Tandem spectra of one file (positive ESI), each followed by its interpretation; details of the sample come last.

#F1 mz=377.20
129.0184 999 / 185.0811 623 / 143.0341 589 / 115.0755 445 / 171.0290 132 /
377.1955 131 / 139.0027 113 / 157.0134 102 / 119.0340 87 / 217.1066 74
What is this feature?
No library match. No confident formula. Fragments with one fitting formula: 171.0290 C7H7O5+, 157.0134 C6H5O5+, 143.0341 C6H7O4+, 129.0184 C5H5O4+, 119.0340 C4H7O4+, 115.0755 C6H11O2+. Retention 8.2 min.

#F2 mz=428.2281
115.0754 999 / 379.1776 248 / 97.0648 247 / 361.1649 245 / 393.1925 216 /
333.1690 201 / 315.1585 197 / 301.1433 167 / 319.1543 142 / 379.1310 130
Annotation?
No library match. No confident formula. Fragments with one fitting formula: 115.0754 C6H11O2+, 97.0648 C6H9O+. Retention 8.0 min.

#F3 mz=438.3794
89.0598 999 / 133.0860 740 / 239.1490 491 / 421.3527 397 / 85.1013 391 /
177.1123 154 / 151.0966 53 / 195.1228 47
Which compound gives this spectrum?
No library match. No confident formula. Fragments with one fitting formula: 151.0966 C6H15O4+, 133.0860 C6H13O3+, 89.0598 C4H9O2+, 85.1013 C6H13+. Possible markers: 133.0860 (polyethylene glycol unit), 89.0598 (polyethylene glycol unit). Retention 10.8 min.

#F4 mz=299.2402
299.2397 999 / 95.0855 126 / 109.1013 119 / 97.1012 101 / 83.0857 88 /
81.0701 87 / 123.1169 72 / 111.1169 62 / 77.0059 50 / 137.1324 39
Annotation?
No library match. No confident formula. Fragments with one fitting formula: 137.1324 C10H17+, 123.1169 C9H15+, 111.1169 C8H15+, 109.1013 C8H13+, 97.1012 C7H13+, 95.0855 C7H11+, 83.0857 C6H11+, 81.0701 C6H9+. Retention 11.0 min.

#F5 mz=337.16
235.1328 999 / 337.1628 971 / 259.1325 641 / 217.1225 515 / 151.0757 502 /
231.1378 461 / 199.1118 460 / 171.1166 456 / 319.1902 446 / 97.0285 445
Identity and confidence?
Reads as calcium adduct ion (CaC13H31NO4S+). Retention 7.9 min.

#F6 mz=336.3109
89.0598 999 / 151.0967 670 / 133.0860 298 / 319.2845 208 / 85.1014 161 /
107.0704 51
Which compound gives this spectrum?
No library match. No confident formula. Fragments with one fitting formula: 151.0967 C6H15O4+, 133.0860 C6H13O3+, 107.0704 C4H11O3+, 89.0598 C4H9O2+, 85.1014 C6H13+. Possible markers: 133.0860 (polyethylene glycol unit), 89.0598 (polyethylene glycol unit). Retention 10.9 min.

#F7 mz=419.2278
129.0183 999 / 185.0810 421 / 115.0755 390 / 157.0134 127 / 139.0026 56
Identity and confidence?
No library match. No confident formula. Fragments with one fitting formula: 157.0134 C6H5O5+, 129.0183 C5H5O4+, 115.0755 C6H11O2+. Retention 9.9 min.

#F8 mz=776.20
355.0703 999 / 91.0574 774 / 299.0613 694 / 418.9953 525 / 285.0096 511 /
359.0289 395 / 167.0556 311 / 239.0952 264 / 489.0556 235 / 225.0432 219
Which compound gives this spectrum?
Likely siloxane background ion. Retention 11.3 min.

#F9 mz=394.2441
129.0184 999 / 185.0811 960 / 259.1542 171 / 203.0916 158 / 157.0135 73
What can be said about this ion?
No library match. No confident formula. Fragments with one fitting formula: 157.0135 C6H5O5+, 129.0184 C5H5O4+. Retention 9.3 min.

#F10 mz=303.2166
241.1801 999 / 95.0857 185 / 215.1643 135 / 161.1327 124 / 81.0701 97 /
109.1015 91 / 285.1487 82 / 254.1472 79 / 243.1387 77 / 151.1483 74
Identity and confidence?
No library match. No confident formula. Fragments with one fitting formula: 151.1483 C11H19+, 109.1015 C8H13+, 95.0857 C7H11+, 81.0701 C6H9+. Retention 8.7 min.

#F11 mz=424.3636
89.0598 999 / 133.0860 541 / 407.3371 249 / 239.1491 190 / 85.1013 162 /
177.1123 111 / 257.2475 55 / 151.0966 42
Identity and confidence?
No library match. No confident formula. Fragments with one fitting formula: 133.0860 C6H13O3+, 89.0598 C4H9O2+, 85.1013 C6H13+. Possible markers: 133.0860 (polyethylene glycol unit), 89.0598 (polyethylene glycol unit). Retention 10.9 min.

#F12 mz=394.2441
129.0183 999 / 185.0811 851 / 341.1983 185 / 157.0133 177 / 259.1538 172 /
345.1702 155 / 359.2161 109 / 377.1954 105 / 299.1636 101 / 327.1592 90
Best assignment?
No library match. No confident formula. Fragments with one fitting formula: 157.0133 C6H5O5+, 129.0183 C5H5O4+. Retention 9.5 min.

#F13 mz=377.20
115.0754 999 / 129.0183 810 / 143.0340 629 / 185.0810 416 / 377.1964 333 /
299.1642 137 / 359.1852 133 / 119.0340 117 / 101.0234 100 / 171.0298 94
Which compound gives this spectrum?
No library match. No confident formula. Fragments with one fitting formula: 143.0340 C6H7O4+, 129.0183 C5H5O4+, 119.0340 C4H7O4+, 115.0754 C6H11O2+, 101.0234 C4H5O3+. Retention 8.3 min.

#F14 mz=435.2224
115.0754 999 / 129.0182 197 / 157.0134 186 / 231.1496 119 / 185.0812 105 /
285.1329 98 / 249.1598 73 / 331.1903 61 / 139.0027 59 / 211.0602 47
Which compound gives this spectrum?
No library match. No confident formula. Fragments with one fitting formula: 157.0134 C6H5O5+, 129.0182 C5H5O4+, 115.0754 C6H11O2+. Retention 7.9 min.

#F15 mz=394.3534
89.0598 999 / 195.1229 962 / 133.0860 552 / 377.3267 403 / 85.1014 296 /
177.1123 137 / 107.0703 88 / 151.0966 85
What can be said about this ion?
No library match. No confident formula. Fragments with one fitting formula: 151.0966 C6H15O4+, 133.0860 C6H13O3+, 107.0703 C4H11O3+, 89.0598 C4H9O2+, 85.1014 C6H13+. Possible markers: 133.0860 (polyethylene glycol unit), 89.0598 (polyethylene glycol unit). Retention 10.9 min.

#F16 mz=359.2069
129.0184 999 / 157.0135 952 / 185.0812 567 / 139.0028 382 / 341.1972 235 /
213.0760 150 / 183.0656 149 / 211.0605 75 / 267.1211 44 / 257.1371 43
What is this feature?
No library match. No confident formula. Fragments with one fitting formula: 157.0135 C6H5O5+, 129.0184 C5H5O4+. Retention 9.5 min.

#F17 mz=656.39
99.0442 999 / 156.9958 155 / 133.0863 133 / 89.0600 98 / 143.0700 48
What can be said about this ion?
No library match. No confident formula. Fragments with one fitting formula: 133.0863 C6H13O3+, 99.0442 C5H7O2+, 89.0600 C4H9O2+. Retention 8.5 min.

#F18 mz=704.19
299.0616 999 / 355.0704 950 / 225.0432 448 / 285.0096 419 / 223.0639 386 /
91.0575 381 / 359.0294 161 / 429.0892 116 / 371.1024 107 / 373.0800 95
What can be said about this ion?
Likely siloxane background ion. Retention 11.1 min.

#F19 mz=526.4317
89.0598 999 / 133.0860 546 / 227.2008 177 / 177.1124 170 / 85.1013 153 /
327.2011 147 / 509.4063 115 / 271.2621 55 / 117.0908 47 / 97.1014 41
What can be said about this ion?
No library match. No confident formula. Fragments with one fitting formula: 133.0860 C6H13O3+, 89.0598 C4H9O2+, 85.1013 C6H13+. Possible markers: 133.0860 (polyethylene glycol unit), 89.0598 (polyethylene glycol unit). Retention 11.1 min.

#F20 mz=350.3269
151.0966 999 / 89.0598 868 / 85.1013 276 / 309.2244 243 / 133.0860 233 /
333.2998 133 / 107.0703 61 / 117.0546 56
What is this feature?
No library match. No confident formula. Fragments with one fitting formula: 151.0966 C6H15O4+, 133.0860 C6H13O3+, 117.0546 C5H9O3+, 107.0703 C4H11O3+, 89.0598 C4H9O2+, 85.1013 C6H13+. Possible markers: 133.0860 (polyethylene glycol unit), 89.0598 (polyethylene glycol unit). Retention 11.0 min.

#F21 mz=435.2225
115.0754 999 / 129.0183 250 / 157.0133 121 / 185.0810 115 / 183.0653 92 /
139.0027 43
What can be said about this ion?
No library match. No confident formula. Fragments with one fitting formula: 157.0133 C6H5O5+, 129.0183 C5H5O4+, 115.0754 C6H11O2+. Retention 8.0 min.

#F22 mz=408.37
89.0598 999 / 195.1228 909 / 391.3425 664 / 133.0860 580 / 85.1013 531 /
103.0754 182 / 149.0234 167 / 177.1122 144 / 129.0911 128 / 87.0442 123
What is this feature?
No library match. No confident formula. Fragments with one fitting formula: 133.0860 C6H13O3+, 129.0911 C7H13O2+, 103.0754 C5H11O2+, 89.0598 C4H9O2+, 87.0442 C4H7O2+, 85.1013 C6H13+. Possible markers: 133.0860 (polyethylene glycol unit), 89.0598 (polyethylene glycol unit). Retention 11.0 min.

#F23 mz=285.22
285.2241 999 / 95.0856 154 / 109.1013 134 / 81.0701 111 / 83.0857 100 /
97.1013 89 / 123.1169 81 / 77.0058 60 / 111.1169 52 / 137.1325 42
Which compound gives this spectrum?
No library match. No confident formula. Fragments with one fitting formula: 137.1325 C10H17+, 123.1169 C9H15+, 111.1169 C8H15+, 109.1013 C8H13+, 97.1013 C7H13+, 95.0856 C7H11+, 83.0857 C6H11+, 81.0701 C6H9+. Retention 10.8 min.

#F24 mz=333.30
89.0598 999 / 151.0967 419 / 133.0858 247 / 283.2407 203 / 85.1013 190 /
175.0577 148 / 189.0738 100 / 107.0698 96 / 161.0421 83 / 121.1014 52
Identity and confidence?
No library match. No confident formula. Fragments with one fitting formula: 151.0967 C6H15O4+, 133.0858 C6H13O3+, 121.1014 C9H13+, 107.0698 C4H11O3+, 89.0598 C4H9O2+, 85.1013 C6H13+. Possible markers: 133.0858 (polyethylene glycol unit), 89.0598 (polyethylene glycol unit). Retention 11.1 min.

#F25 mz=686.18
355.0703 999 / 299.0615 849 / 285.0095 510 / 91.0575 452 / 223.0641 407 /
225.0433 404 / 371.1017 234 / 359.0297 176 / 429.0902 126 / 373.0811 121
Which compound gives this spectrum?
Likely siloxane background ion. Retention 11.1 min.

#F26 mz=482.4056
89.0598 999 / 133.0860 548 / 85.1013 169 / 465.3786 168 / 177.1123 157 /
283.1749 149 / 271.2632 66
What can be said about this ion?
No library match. No confident formula. Fragments with one fitting formula: 133.0860 C6H13O3+, 89.0598 C4H9O2+, 85.1013 C6H13+. Possible markers: 133.0860 (polyethylene glycol unit), 89.0598 (polyethylene glycol unit). Retention 11.1 min.

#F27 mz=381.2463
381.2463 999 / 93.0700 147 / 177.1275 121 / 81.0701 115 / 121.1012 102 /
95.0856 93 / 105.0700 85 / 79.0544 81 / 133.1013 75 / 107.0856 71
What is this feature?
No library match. No confident formula. Fragments with one fitting formula: 133.1013 C10H13+, 121.1012 C9H13+, 107.0856 C8H11+, 105.0700 C8H9+, 95.0856 C7H11+, 93.0700 C7H9+, 81.0701 C6H9+, 79.0544 C6H7+. Retention 8.2 min.

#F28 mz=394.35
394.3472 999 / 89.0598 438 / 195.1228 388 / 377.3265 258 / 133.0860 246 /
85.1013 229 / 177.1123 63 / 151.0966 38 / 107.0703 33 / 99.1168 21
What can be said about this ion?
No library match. No confident formula. Fragments with one fitting formula: 151.0966 C6H15O4+, 133.0860 C6H13O3+, 107.0703 C4H11O3+, 89.0598 C4H9O2+, 85.1013 C6H13+. Possible markers: 133.0860 (polyethylene glycol unit), 89.0598 (polyethylene glycol unit). Retention 10.8 min.

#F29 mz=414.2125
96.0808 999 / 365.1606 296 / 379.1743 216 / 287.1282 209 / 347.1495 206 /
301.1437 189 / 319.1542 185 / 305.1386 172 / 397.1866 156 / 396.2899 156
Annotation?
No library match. No confident formula. Fragments with one fitting formula: 96.0808 C6H10N+. Retention 8.0 min.

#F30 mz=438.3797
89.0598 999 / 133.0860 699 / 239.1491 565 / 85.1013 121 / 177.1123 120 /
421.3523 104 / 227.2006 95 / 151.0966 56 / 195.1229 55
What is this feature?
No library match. No confident formula. Fragments with one fitting formula: 151.0966 C6H15O4+, 133.0860 C6H13O3+, 89.0598 C4H9O2+, 85.1013 C6H13+. Possible markers: 133.0860 (polyethylene glycol unit), 89.0598 (polyethylene glycol unit). Retention 11.0 min.

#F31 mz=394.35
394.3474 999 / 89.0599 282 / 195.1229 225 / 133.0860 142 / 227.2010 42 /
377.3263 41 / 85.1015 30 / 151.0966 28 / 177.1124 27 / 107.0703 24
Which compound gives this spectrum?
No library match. No confident formula. Fragments with one fitting formula: 151.0966 C6H15O4+, 133.0860 C6H13O3+, 107.0703 C4H11O3+, 89.0599 C4H9O2+, 85.1015 C6H13+. Possible markers: 133.0860 (polyethylene glycol unit), 89.0599 (polyethylene glycol unit). Retention 11.1 min.

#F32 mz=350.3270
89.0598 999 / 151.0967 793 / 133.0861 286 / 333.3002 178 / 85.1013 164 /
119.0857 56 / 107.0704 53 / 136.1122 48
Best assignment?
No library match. No confident formula. Fragments with one fitting formula: 151.0967 C6H15O4+, 133.0861 C6H13O3+, 119.0857 C9H11+, 107.0704 C4H11O3+, 89.0598 C4H9O2+, 85.1013 C6H13+. Possible markers: 133.0861 (polyethylene glycol unit), 89.0598 (polyethylene glycol unit). Retention 11.1 min.

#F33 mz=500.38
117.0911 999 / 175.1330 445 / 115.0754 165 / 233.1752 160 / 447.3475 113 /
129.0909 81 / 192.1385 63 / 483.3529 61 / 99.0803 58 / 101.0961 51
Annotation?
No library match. No confident formula. Fragments with one fitting formula: 129.0909 C7H13O2+, 117.0911 C6H13O2+, 115.0754 C6H11O2+, 101.0961 C6H13O+, 99.0803 C6H11O+. Retention 7.8 min.

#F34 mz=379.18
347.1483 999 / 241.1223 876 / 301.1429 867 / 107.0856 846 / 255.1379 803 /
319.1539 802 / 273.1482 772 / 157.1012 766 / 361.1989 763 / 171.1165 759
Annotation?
Reads as calcium adduct ion (CaC16H34NO4Cl+). Retention 7.9 min.

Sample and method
Source given for the study: environmental samples
Mass spectrometer: Q Exactive
Preparation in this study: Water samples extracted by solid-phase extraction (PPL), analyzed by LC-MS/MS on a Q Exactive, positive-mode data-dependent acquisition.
Extract: solid-phase extraction (PPL)
Material: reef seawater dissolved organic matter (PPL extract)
Setting: coral reef, Moorea
Dataset: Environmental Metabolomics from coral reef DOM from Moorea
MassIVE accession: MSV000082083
